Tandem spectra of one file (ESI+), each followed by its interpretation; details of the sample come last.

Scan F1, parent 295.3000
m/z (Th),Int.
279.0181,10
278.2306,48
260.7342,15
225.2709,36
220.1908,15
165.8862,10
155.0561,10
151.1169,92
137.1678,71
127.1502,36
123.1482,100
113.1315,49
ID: Best ion formula, uncertain: C20H39O+. This scan alone may not settle the call. Some main peaks are unassigned, so the spectrum may be mixed. Retention 25.2 min.

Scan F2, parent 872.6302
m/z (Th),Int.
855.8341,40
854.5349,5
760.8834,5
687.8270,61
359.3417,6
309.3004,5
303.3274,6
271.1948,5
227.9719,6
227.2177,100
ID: The ion is C44H90NO15+. This scan alone may not settle the call. Some main peaks are unassigned, so the spectrum may be mixed. Retention 25.2 min.

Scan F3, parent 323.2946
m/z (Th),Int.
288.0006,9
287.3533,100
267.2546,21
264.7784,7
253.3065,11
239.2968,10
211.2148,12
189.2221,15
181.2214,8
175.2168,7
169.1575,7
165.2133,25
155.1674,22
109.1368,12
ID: Best ion formula, uncertain: C21H39O2+. This scan alone may not settle the call. Some main peaks are unassigned, so the spectrum may be mixed. Retention 25.3 min.

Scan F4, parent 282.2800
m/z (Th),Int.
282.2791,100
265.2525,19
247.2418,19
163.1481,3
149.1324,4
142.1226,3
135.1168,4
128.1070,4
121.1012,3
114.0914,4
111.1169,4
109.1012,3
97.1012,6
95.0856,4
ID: A weak lead: FA 18:1 amide, C18H35NO, [M+H]+. Confidence 0.61. Retention 25.4 min.
Assigned peaks: 282.2791: C18H36NO+ (precursor); 265.2525: C18H33O+ (loss of NH3); 247.2418: C18H31+ (loss of H2O + NH3); 149.1324: C11H17+; 142.1226: C8H16NO+; 135.1168: C10H15+; 128.1070: C7H14NO+; 121.1012: C9H13+; 114.0914: C6H12NO+; 111.1169: C8H15+; 109.1012: C8H13+; 97.1012: C7H13+; 95.0856: C7H11+

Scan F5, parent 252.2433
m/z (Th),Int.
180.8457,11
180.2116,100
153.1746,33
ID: The ion is C15H30N3+. This scan alone may not settle the call. Some main peaks are unassigned, so the spectrum may be mixed. Retention 25.4 min.

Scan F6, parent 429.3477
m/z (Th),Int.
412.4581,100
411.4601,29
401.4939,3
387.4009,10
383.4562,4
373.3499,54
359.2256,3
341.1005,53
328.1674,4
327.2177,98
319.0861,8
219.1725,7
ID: Best ion formula, uncertain: C27H45N2O2+. This scan alone may not settle the call. Retention 25.4 min.

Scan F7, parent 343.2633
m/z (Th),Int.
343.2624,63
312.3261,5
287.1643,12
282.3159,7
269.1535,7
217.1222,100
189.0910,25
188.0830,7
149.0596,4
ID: Tentative formulas, best first: C23H35O2+ (score 0.57, explains 53%). Assuming C23H35O2+: fragment formulas: 217.1222 C14H17O2+, 189.0910 C12H13O2+. Retention 25.5 min.

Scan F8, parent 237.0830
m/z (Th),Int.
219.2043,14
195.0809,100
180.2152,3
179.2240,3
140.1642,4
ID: Likely calcium adduct ion: CaC8H21O3S+. This scan alone may not settle the call. Confidence 0.91. Retention 25.5 min.

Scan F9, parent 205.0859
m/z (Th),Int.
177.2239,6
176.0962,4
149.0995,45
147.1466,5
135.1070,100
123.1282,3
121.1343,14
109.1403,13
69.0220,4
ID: Best ion formula, uncertain: C12H13O3+. This scan alone may not settle the call. Some main peaks are unassigned, so the spectrum may be mixed. Retention 25.5 min.

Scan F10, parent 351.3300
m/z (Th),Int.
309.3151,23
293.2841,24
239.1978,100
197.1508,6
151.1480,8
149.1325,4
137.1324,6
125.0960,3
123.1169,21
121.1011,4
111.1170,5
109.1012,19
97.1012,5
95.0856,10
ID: Fragments with one fitting formula: 151.1480 C11H19+, 137.1324 C10H17+, 123.1169 C9H15+, 109.1012 C8H13+, 95.0856 C7H11+. Retention 25.6 min.

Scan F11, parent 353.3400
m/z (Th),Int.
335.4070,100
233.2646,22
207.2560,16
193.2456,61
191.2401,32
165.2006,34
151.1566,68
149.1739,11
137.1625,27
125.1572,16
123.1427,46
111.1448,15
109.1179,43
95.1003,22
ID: The ion is C23H45O2+. This scan alone may not settle the call. Some main peaks are unassigned, so the spectrum may be mixed. Retention 25.6 min.

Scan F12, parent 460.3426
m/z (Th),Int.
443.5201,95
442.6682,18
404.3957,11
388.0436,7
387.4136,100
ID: The ion is C28H46NO4+. This scan alone may not settle the call. Some main peaks are unassigned, so the spectrum may be mixed. Retention 25.6 min.

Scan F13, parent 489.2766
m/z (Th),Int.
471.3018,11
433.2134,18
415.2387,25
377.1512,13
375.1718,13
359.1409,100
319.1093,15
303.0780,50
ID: Losses from the precursor: C4H8 to 433.2134. Tentative formulas, best first: C27H41N2O4S+ (score 0.10, explains 94%). Retention 25.7 min.

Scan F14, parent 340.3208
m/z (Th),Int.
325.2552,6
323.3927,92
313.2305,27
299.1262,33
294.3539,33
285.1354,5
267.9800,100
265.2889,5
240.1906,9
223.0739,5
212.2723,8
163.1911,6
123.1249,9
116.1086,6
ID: Best ion formula, uncertain: C21H42NO2+. Some main peaks are unassigned, so the spectrum may be mixed. Retention 25.7 min.

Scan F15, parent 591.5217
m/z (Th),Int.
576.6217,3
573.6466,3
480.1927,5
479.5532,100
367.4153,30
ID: Likely inorganic or metal-containing ion. This scan alone may not settle the call. Confidence 0.77. Retention 25.8 min.

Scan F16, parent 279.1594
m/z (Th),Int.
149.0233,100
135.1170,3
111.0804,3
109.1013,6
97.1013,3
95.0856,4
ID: C16H23O4+; most likely C16H22O4 as [M+H]+. No structure assigned. Class: Benzene and substituted derivatives. Confidence 0.96. Retention 25.8 min.
Possible structures for C16H22O4 [M+H]+ (probability): Dibutyl phthalate, CCCCOC(=O)c1ccccc1C(=O)OCCCC 30%; Diisobutyl phthalate, CC(C)COC(=O)c1ccccc1C(=O)OCC(C)C 7%; MEHP, CCCCC(CC)COC(=O)c1ccccc1C(=O)O 5%; something else 58%
Assigned peaks: 149.0233: C8H5O3+; 109.1013: C8H13+; 95.0856: C7H11+

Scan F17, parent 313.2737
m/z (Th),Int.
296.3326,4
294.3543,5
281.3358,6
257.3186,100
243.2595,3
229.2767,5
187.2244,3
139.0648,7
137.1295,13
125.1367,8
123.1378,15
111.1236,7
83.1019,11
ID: The ion is C19H37O3+. This scan alone may not settle the call. Some main peaks are unassigned, so the spectrum may be mixed. Retention 25.8 min.

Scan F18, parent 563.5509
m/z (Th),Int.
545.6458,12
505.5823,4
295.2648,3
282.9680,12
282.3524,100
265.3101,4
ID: The ion is C36H71N2O2+. This scan alone may not settle the call. Some main peaks are unassigned, so the spectrum may be mixed. Retention 25.8 min.

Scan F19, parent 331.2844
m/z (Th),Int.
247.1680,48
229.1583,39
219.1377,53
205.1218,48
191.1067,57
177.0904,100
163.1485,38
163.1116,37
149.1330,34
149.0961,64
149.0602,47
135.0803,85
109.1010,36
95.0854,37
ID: C19H39O4+; most likely C19H38O4 as [M+H]+. No structure assigned. Retention 25.9 min.

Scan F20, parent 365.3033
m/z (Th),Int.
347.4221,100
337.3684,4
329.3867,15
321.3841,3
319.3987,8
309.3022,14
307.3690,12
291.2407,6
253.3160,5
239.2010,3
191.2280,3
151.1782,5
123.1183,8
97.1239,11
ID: The ion is C23H41O3+. This scan alone may not settle the call. Some main peaks are unassigned, so the spectrum may be mixed. Retention 25.9 min.

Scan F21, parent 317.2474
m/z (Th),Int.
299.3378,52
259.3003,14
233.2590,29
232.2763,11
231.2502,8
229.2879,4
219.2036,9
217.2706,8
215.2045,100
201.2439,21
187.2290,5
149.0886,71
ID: The ion is C21H33O2+. This scan alone may not settle the call. Some main peaks are unassigned, so the spectrum may be mixed. Retention 26.0 min.

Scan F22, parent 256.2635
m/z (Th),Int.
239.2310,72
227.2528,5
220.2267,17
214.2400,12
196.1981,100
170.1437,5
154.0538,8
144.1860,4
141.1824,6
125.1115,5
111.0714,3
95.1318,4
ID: Best ion formula, uncertain: C16H34NO+. This scan alone may not settle the call. Some main peaks are unassigned, so the spectrum may be mixed. Retention 26.0 min.

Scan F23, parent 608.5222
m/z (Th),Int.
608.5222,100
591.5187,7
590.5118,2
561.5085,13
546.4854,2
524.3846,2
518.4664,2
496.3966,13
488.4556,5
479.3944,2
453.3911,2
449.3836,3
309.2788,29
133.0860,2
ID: Likely inorganic or metal-containing ion. This scan alone may not settle the call. Confidence 0.71. Retention 26.0 min.

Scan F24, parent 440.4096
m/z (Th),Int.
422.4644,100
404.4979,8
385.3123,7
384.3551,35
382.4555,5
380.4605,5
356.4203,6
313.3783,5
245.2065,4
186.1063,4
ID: Best ion formula, uncertain: C27H54NO3+. This scan alone may not settle the call. Retention 26.1 min.

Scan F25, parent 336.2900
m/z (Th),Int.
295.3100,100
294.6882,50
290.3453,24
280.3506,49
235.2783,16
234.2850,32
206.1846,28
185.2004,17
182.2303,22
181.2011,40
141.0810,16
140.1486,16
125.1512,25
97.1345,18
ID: Best ion formula, uncertain: C21H38NO2+. Retention 26.2 min.

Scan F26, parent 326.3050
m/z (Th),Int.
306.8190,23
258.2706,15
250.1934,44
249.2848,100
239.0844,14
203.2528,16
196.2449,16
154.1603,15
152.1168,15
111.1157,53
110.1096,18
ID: Best ion formula, uncertain: C20H40NO2+. Some main peaks are unassigned, so the spectrum may be mixed. Retention 26.2 min.

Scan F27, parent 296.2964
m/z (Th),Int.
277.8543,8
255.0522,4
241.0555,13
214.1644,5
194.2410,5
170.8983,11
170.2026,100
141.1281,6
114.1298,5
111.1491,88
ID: The ion is C19H38NO+. This scan alone may not settle the call. Retention 26.2 min.

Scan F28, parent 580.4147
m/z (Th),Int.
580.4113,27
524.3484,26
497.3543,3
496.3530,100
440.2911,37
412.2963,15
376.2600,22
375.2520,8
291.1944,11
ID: Best ion formula, uncertain: C35H54N3O4+. Confidence 0.61. Retention 26.2 min.
Assigned peaks: 580.4113: C35H54N3O4+ (precursor); 524.3484: C31H46N3O4+ (loss of C4H8); 496.3530: C30H46N3O3+ (loss of C5H8O); 440.2911: C26H38N3O3+; 412.2963: C25H38N3O2+; 376.2600: C21H34N3O3+; 375.2520: C23H35O4+; 291.1944: C18H27O3+

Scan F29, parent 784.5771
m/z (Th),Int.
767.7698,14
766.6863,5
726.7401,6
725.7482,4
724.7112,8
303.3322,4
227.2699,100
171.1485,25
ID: The ion is C40H82NO13+. This scan alone may not settle the call. Some main peaks are unassigned, so the spectrum may be mixed. Retention 26.4 min.

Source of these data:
Organism: Homo sapiens
MS platform: LTQ Orbitrap Velos
Material: primary human airway epithelial cells
Treatment: mock infection
Time: 12 h
Method: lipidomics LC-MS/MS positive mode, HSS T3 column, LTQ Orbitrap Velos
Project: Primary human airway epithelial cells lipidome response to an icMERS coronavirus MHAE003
